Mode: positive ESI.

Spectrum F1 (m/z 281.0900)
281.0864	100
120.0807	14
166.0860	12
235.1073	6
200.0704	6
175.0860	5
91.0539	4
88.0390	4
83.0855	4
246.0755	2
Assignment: By mass alone: 120.0807 C8H10N+, 91.0539 C7H7+, 88.0390 C3H6NO2+, 83.0855 C6H11+. Commonly read as 120.0807 (phenylalanine immonium), 91.0539 (benzyl or tropylium), though other structures fit. Retention 76 s.

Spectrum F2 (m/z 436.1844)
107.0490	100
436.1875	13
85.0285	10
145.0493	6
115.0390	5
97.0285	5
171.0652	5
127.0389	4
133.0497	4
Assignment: By mass alone: 115.0390 C5H7O3+, 107.0490 C7H7O+, 97.0285 C5H5O2+, 85.0285 C4H5O2+. Ranked ion formulas (unconfirmed): C17H31N3O8P+, score 0.14. Retention 85 s.

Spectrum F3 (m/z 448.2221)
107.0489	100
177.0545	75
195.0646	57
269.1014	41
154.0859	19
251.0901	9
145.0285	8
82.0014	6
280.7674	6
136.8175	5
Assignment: By mass alone: 154.0859 C8H12NO2+, 107.0489 C7H7O+. Retention 113 s.

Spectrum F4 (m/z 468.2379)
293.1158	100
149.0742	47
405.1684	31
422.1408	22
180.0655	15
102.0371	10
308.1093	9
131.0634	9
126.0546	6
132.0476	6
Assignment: By mass alone: 126.0546 C6H8NO2+. Retention 118 s.

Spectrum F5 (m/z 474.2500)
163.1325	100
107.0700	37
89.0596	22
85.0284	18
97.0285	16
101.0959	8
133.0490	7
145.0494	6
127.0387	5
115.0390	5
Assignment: By mass alone: 163.1325 C8H19O3+, 127.0387 C6H7O3+, 107.0700 C4H11O3+, 101.0959 C6H13O+, 97.0285 C5H5O2+, 89.0596 C4H9O2+, 85.0284 C4H5O2+. Commonly read as 89.0596 (polyethylene glycol unit), though other structures fit. Ranked ion formulas (unconfirmed): C26H36NO7+, score 0.19. Retention 131 s.

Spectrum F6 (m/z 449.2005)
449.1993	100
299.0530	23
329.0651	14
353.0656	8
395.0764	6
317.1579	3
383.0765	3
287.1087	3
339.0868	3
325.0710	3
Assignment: Mass differences fit C5H8O4 to 317.1579. Retention 135 s.

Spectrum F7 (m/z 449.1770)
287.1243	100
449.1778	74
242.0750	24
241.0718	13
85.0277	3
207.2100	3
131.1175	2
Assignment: Mass differences fit C6H10O5 to 287.1243. Ranked ion formulas (unconfirmed): C19H33N2O6S2+, score 0.21. Retention 150 s.

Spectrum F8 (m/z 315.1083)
315.1080	100	C15H15N4O4+ precursor
183.1378	63
258.0867	47	C13H12N3O3+ (loss of C2H3NO)
159.0910	32	C10H11N2+
283.0827	31	C14H11N4O3+ (loss of CH4O)
95.0855	28	C7H11+
229.1442	23
184.0872	21	C11H10N3+
165.1272	16
97.0646	15	C6H9O+
Assignment: Ion C15H15N4O4+, likely [M+H]+ of C15H14N4O4; structure open. This scan alone may not settle the call. Retention 158 s.

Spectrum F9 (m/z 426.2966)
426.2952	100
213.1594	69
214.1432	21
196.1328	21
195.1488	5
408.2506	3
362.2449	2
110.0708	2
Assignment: Ranked ion formulas (unconfirmed): C22H40N3O5+, score 0.33. Retention 163 s.

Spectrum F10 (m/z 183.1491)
156.1382	100	C9H18NO+ (loss of HCN)
113.9636	38
131.9740	14
100.0756	14	C5H10NO+ (loss of C5H9N)
183.1481	11	C10H19N2O+ precursor
159.9692	10
85.0648	10	C5H9O+ (loss of C5H10N2)
141.9585	10
90.9474	8
148.9766	4
Assignment: Ion C10H19N2O+, likely [M+H]+ of C10H18N2O; structure open. This scan alone may not settle the call. Retention 173 s.

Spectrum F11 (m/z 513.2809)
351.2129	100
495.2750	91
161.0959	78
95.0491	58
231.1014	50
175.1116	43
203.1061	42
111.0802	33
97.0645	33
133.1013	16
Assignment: By mass alone: 133.1013 C10H13+, 111.0802 C7H11O+, 97.0645 C6H9O+, 95.0491 C6H7O+. Retention 189 s.

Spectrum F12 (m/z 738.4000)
481.2937	100	C30H41O5+
463.2839	47
95.0489	34	C6H7O+
111.0802	27	C7H11O+
189.1270	25	C13H17O+
161.0960	23	C11H13O+
97.0646	21	C6H9O+
499.3083	20	C23H47O11+
500.3085	17
175.1116	17	C12H15O+
Assignment: Likely Cucurbitacin B 2-O-beta-D-glucoside, CC(=O)OC(C)(C)C=CC(=O)C(C)(O)C1C(O)CC2(C)C3CC=C4C(CC(OC5OC(CO)C(O)C(O)C5O)C(=O)C4(C)C)C3(C)C(=O)CC12C or a close isomer (C38H56O13, [M+NH4]+). Retention 205 s.
Ranked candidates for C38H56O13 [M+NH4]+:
- Cucurbitacin B 2-O-beta-D-glucoside, CC(=O)OC(C)(C)C=CC(=O)C(C)(O)C1C(O)CC2(C)C3CC=C4C(CC(OC5OC(CO)C(O)C(O)C5O)C(=O)C4(C)C)C3(C)C(=O)CC12C 71%
- CC(=O)OC(C)(C)C=CC(=O)C(C)(O)C1C(OC2OC(CO)C(O)C(O)C2O)CC2(C)C3CC=C4C(CC(O)C(=O)C4(C)C)C3(C)C(=O)CC12C 8%
- none of these 21%

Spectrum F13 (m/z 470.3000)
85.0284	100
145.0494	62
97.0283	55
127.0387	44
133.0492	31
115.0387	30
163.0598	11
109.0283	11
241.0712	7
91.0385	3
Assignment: By mass alone: 127.0387 C6H7O3+, 115.0387 C5H7O3+, 109.0283 C6H5O2+, 97.0283 C5H5O2+, 85.0284 C4H5O2+. Ranked ion formulas (unconfirmed): C23H46NNaO5P+, score 0.14. Retention 218 s.

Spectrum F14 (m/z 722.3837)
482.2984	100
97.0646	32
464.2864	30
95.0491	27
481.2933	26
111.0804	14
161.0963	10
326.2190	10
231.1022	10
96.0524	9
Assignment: The ion is C38H57O13+. What was isolated is the M+1 isotope of that ion. Retention 225 s.

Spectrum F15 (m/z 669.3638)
669.3600	100	C36H54NaO10+ precursor
351.1414	20	C16H24NaO7+
403.3362	10	C30H43+
241.1956	2	C18H25+
107.0851	2	C8H11+
185.1326	2	C14H17+
494.9556	2
395.7600	2
243.1859	2
136.8700	2
Assignment: Tentative composition C36H54NaO10+. This ion alone may not settle the call. Retention 249 s.

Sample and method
Source: Cucumis melo
Acquired on: Q Exactive
Preparation in this study: Melon root extracts analysed by LC-MS/MS on a Q Exactive; root sections start, middle and end sampled 5 days after bacterization.
Study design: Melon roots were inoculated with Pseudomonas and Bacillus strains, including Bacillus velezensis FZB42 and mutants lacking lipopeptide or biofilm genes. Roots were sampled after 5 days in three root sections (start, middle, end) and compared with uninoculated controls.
This injection: time: 5 days; genotype: FZB42 fen mutant; material: root, start section; treatment: Bacillus velezensis FZB42
Dataset: bacterized roots
